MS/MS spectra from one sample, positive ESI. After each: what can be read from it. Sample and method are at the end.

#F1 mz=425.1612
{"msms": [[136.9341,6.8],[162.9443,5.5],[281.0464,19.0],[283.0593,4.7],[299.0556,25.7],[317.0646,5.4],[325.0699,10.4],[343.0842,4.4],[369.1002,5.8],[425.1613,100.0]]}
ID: Likely metal adduct ion. Confidence 0.51. RT = 4.5 min

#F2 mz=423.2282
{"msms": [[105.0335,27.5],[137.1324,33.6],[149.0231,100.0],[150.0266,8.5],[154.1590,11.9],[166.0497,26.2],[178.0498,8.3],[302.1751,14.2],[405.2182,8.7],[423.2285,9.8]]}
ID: C25H31N2O4+; most likely C25H30N2O4 as [M+H]+. No structure assigned. Confidence 0.90. RT = 5.2 min.
Assigned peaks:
105.0335 = C7H5O+
137.1324 = C10H17+
149.0231 = C8H5O3+
154.1590 = C10H20N+
166.0497 = C8H8NO3+
178.0498 = C9H8NO3+
302.1751 = C18H24NO3+
405.2182 = C25H29N2O3+ (loss of H2O)
423.2285 = C25H31N2O4+ precursor

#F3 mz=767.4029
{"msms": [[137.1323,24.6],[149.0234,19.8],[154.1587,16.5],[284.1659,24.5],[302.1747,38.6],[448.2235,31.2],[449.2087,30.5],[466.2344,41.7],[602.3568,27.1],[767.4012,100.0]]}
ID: C44H55N4O8+; most likely C44H54N4O8 as [M+H]+. No structure assigned. Confidence 0.81. RT = 5.7 min.
Assigned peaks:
137.1323 = C10H17+
149.0234 = C8H5O3+
154.1587 = C10H20N+
302.1747 = C18H24NO3+
448.2235 = C26H30N3O4+
449.2087 = C29H27N3O2+•
602.3568 = C36H48N3O5+
767.4012 = C44H55N4O8+ precursor

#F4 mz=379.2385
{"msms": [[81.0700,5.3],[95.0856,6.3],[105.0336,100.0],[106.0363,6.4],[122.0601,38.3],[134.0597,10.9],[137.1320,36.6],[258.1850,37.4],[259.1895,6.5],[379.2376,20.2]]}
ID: [M+H]+ of C24H30N2O2; best candidate, uncertain: N-[(5-benzamido-1,3,3-trimethylcyclohexyl)methyl]benzamide, CC1(C)CC(NC(=O)c2ccccc2)CC(C)(CNC(=O)c2ccccc2)C1. Confidence 0.65. RT = 5.9 min.
Ranked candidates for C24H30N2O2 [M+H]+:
0.65 N-[(5-benzamido-1,3,3-trimethylcyclohexyl)methyl]benzamide, CC1(C)CC(NC(=O)c2ccccc2)CC(C)(CNC(=O)c2ccccc2)C1
0.04 N-[4-(2-benzamidopropan-2-yl)-1-methylcyclohexyl]benzamide, CC1(NC(=O)c2ccccc2)CCC(C(C)(C)NC(=O)c2ccccc2)CC1
0.31 other
Assigned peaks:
81.0700 = C6H9+
95.0856 = C7H11+
105.0336 = C7H5O+
122.0601 = C7H8NO+
134.0597 = C8H8NO+
137.1320 = C10H17+
258.1850 = C17H24NO+
379.2376 = C24H31N2O2+ precursor

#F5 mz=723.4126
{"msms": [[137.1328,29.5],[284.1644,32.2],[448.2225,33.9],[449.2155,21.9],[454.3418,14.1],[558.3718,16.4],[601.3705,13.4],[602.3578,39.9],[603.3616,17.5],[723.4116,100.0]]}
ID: C43H55N4O6+; most likely C43H54N4O6 as [M+H]+. No structure assigned. Confidence 0.75. RT = 6.0 min.
Assigned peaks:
137.1328 = C10H17+
284.1644 = C18H22NO2+
448.2225 = C26H30N3O4+
454.3418 = C28H44N3O2+
558.3718 = C40H48NO+
602.3578 = C36H48N3O5+
723.4116 = C43H55N4O6+ precursor

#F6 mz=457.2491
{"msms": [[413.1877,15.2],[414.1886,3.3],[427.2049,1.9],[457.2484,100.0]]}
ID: The ion is C29H33N2O3+. A better scan would help confirm this. RT = 6.1 min

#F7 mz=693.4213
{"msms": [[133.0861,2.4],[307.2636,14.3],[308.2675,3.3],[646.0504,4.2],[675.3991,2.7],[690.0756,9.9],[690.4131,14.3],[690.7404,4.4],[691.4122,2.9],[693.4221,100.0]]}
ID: Fragments with one fitting formula: 133.0861 C6H13O3+. Often a marker: 133.0861 (polyethylene glycol unit); isomers are possible. RT = 6.5 min

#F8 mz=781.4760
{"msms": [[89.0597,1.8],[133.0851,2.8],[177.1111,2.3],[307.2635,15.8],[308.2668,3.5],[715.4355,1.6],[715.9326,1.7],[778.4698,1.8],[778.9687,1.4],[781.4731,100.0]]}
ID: Best ion formula, uncertain: C42H69O13+. A better scan would help confirm this. Confidence 0.63. RT = 6.5 min.
Ranked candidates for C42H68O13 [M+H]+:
0.29 Saikosaponin A, CC1OC(OC2CCC3(C)C(CCC4(C)C3C=CC35OCC6(CCC(C)(C)CC63)C(O)CC45C)C2(C)CO)C(O)C(OC2OC(CO)C(O)C(O)C2O)C1O
0.71 other
Assigned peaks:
89.0597 = C4H9O2+
133.0851 = C6H13O3+
177.1111 = C8H17O4+
307.2635 = C20H35O2+

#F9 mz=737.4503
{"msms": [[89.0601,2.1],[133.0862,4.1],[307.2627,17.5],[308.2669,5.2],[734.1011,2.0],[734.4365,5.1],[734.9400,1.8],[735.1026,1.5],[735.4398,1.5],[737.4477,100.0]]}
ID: Fragments with one fitting formula: 133.0862 C6H13O3+, 89.0601 C4H9O2+. Often a marker: 133.0862 (polyethylene glycol unit); isomers are possible. RT = 6.5 min

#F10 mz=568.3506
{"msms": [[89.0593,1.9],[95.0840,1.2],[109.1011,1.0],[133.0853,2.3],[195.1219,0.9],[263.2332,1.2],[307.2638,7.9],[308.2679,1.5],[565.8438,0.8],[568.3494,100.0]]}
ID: Fragments with one fitting formula: 109.1011 C8H13+, 89.0593 C4H9O2+. Often a marker: 89.0593 (polyethylene glycol unit); isomers are possible. RT = 6.8 min

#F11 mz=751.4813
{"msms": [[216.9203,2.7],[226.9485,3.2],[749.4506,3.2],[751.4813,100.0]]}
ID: Best ion formula, uncertain: C36H72NaO14+. A better scan would help confirm this. RT = 7.0 min

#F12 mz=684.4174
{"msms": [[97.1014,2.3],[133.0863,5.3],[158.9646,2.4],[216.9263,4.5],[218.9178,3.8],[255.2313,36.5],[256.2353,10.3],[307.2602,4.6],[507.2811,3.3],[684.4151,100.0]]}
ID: Fragments with one fitting formula: 133.0863 C6H13O3+, 97.1014 C7H13+. RT = 7.6 min

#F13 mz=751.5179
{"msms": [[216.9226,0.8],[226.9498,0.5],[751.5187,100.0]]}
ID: Best ion formula, uncertain: C37H76NaO13+. This ion alone may not settle the call. RT = 7.7 min

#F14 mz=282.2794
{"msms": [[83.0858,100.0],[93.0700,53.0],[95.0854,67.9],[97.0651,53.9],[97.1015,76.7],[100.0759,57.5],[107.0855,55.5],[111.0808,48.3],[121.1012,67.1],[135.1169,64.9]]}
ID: Tentatively the lipid FA 18:1 amide (C18H35NO, [M+H]+). Confidence 0.51. RT = 7.9 min.
Assigned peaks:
83.0858 = C6H11+
93.0700 = C7H9+
95.0854 = C7H11+
97.0651 = C6H9O+
97.1015 = C7H13+
100.0759 = C5H10NO+
107.0855 = C8H11+
111.0808 = C7H11O+
121.1012 = C9H13+
135.1169 = C10H15+

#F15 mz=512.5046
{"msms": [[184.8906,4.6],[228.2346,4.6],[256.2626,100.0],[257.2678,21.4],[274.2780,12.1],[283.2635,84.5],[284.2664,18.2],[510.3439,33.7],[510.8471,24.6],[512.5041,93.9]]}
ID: The ion is C32H66NO3+. A better scan would help confirm this. Confidence 0.96. RT = 9.0 min.
Assigned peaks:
256.2626 = C16H34NO+
283.2635 = C18H35O2+
512.5041 = C32H66NO3+ precursor

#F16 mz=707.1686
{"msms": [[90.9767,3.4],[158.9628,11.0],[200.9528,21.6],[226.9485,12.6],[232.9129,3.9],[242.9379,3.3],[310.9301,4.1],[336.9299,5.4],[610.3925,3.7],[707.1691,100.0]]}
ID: Likely siloxane background ion. A better scan would help confirm this. Confidence 0.93. RT = 9.4 min

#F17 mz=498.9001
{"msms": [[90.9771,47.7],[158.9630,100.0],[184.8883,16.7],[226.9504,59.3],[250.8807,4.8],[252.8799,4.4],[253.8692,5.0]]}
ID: Probably not a sample metabolite as such: salt cluster ion, C7H3O10F6Na6+. Confidence 0.96. RT = 9.6 min

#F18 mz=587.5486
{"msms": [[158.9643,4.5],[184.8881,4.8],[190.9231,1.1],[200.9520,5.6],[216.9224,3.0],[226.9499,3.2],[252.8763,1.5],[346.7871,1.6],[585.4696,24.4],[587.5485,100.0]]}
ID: Likely inorganic or metal-containing ion. Confidence 0.80. RT = 9.7 min

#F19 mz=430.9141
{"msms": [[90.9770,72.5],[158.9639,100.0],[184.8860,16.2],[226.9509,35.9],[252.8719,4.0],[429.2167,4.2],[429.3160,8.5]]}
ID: Probably not a sample metabolite as such: salt cluster ion, C6H6O12Na7+. Confidence 0.84. RT = 9.7 min

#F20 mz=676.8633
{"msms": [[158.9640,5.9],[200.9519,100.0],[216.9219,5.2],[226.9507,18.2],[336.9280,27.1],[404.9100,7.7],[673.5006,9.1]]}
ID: Likely inorganic or metal-containing ion. Confidence 0.80. RT = 9.8 min

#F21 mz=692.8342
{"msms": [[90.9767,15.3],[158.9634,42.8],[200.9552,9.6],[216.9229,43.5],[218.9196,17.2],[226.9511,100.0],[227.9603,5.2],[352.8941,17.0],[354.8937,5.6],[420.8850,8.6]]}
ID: Likely inorganic or metal-containing ion. Confidence 0.80. RT = 9.8 min

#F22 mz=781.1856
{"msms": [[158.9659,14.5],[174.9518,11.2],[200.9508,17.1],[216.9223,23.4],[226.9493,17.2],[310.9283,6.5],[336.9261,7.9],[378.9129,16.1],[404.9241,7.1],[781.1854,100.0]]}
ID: Likely siloxane background ion. A better scan would help confirm this. Confidence 0.88. RT = 9.8 min

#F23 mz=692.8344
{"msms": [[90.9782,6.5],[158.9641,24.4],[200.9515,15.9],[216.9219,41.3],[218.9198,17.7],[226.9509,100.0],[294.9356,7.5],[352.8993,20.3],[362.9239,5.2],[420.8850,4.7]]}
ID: Likely inorganic or metal-containing ion. Confidence 0.80. RT = 9.9 min

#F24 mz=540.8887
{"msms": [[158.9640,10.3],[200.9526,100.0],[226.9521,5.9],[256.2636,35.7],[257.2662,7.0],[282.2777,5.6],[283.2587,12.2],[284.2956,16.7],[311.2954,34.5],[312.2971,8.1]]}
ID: Likely inorganic or metal-containing ion. Confidence 0.80. RT = 10.0 min

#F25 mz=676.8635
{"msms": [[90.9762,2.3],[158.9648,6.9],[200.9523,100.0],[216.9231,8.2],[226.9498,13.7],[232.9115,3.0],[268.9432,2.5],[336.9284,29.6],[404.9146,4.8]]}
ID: Likely inorganic or metal-containing ion. Confidence 0.80. RT = 10.0 min

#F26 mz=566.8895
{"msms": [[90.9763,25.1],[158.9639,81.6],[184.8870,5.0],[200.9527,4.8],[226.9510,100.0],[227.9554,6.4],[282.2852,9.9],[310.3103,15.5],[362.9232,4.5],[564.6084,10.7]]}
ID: Likely inorganic or metal-containing ion. Confidence 0.80. RT = 10.0 min

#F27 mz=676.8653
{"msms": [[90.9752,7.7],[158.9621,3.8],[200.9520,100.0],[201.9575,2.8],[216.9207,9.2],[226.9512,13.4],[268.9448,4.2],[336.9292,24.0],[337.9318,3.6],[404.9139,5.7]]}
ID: Likely inorganic or metal-containing ion. Confidence 0.80. RT = 10.0 min

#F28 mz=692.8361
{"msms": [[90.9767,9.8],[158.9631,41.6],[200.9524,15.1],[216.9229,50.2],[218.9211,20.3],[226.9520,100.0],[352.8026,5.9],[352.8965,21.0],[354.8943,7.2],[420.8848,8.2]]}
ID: Likely inorganic or metal-containing ion. Confidence 0.80. RT = 10.0 min

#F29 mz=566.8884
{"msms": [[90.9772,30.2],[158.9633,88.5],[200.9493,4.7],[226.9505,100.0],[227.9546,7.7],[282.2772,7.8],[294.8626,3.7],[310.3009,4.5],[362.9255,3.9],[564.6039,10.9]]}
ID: Likely inorganic or metal-containing ion. Confidence 0.80. RT = 10.1 min

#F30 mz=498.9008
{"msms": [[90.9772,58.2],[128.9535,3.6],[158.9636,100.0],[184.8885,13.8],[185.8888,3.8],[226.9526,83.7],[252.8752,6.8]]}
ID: Probably not a sample metabolite as such: salt cluster ion, C7H3O10F6Na6+. Confidence 0.96. RT = 10.1 min

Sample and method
Source given for the study: Marine Sediment
Mass spectrometer: impact
This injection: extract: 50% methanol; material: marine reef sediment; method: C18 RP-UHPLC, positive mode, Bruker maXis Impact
Study: SEED Sediment Samples Dec 2018
Keywords: Marine Sediment, Reef, Soil
